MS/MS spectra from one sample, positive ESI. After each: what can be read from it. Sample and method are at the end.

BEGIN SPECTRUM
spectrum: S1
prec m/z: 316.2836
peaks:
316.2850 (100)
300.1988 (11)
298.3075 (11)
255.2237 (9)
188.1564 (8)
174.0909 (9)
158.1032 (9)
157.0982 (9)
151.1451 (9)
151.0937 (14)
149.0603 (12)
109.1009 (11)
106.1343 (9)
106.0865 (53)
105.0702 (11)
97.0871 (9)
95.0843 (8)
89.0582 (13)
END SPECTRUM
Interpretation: Fragments: 109.1009 C8H13+, 106.0865 C4H12NO2+, 105.0702 C8H9+, 95.0843 C7H11+. Best ion formula, uncertain: C18H38NO3+. Retention 356 s.

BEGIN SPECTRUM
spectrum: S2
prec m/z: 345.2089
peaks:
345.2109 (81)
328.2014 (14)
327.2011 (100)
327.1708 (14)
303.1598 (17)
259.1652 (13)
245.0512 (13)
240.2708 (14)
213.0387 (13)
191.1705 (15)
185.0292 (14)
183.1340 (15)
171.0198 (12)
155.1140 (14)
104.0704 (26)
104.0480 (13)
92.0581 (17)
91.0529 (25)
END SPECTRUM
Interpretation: Precursor loses H2O to 327.2011, C3H6 to 303.1598. Fragments with one fitting formula: 104.0704 C4H10NO2+. Formula: undetermined. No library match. Retention 359 s.

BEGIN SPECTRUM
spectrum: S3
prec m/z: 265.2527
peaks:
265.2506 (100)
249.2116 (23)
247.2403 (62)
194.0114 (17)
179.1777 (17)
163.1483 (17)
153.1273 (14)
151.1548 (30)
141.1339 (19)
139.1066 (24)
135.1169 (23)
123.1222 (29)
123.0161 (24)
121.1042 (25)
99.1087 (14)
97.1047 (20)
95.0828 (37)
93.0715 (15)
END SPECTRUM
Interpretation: Peaks explained: 247.2403 C18H31+, 135.1169 C10H15+. C18H33O+; most likely C18H32O as [M+H]+. No structure assigned. Retention 385 s.

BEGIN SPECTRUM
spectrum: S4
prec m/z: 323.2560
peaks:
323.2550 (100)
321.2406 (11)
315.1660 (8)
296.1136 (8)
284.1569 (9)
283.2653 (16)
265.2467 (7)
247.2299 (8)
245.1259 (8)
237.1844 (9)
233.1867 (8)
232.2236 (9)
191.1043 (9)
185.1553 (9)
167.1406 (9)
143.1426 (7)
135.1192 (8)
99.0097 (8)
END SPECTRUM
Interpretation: Ranked ion formulas (unconfirmed): C20H35O3+ (28% of fragment height). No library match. Retention 386 s.

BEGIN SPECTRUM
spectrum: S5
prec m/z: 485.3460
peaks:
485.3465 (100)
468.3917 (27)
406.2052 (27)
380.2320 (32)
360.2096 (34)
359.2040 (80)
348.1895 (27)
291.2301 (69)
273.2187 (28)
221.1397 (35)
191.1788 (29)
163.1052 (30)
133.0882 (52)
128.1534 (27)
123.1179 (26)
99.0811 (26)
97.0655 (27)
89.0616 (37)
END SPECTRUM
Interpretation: Fragments with one fitting formula: 123.1179 C9H15+, 89.0616 C4H9O2+. Often a marker: 89.0616 (polyethylene glycol unit); isomers are possible. Formula: undetermined. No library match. Retention 388 s.

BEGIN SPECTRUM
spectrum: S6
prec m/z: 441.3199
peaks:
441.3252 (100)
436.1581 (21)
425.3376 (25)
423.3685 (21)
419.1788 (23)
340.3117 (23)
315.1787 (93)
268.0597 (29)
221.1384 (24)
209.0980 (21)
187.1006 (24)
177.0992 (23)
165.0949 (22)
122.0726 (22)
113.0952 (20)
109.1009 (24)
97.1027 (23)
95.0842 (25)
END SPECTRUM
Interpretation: Fragments with one fitting formula: 97.1027 C7H13+. Formula: undetermined. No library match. Retention 389 s.

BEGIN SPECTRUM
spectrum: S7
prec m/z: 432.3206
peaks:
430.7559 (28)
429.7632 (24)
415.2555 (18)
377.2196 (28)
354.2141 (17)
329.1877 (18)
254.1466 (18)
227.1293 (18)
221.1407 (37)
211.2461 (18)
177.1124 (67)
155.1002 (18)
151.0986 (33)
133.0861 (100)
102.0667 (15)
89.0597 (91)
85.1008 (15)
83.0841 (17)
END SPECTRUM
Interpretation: Fragments with one fitting formula: 89.0597 C4H9O2+, 85.1008 C6H13+, 83.0841 C6H11+. Often a marker: 89.0597 (polyethylene glycol unit); isomers are possible. Formula: undetermined. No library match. Retention 450 s.

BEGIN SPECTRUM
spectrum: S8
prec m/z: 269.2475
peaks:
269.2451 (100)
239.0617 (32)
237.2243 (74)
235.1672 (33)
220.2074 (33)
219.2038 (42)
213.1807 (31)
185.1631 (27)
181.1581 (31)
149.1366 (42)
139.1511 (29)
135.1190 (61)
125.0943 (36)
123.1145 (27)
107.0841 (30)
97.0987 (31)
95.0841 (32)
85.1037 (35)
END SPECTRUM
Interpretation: Fragments: 181.1581 C12H21O+, 125.0943 C8H13O+, 95.0841 C7H11+. C17H33O2+; most likely C17H32O2 as [M+H]+. No structure assigned. Some main peaks are unassigned, so the spectrum may be mixed. Retention 488 s.

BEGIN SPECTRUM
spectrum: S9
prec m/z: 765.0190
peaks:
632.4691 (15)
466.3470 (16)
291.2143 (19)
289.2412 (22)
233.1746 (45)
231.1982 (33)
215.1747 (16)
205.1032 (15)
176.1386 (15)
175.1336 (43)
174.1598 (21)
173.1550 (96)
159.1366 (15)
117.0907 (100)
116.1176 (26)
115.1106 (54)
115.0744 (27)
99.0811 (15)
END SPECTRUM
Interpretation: Fragments with one fitting formula: 116.1176 C5H14N3+. Formula: undetermined. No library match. Retention 580 s.

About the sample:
Species: Homo sapiens
MS platform: maXis
Preparation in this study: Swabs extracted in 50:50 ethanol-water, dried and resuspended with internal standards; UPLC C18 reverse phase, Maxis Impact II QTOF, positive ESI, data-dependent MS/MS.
Run details: method: reverse phase C18, positive ESI, Maxis Impact II; time: Week 8; material: skin swab, armpit; clinical group: healthy
Study: Lululemon clothes study
Accession: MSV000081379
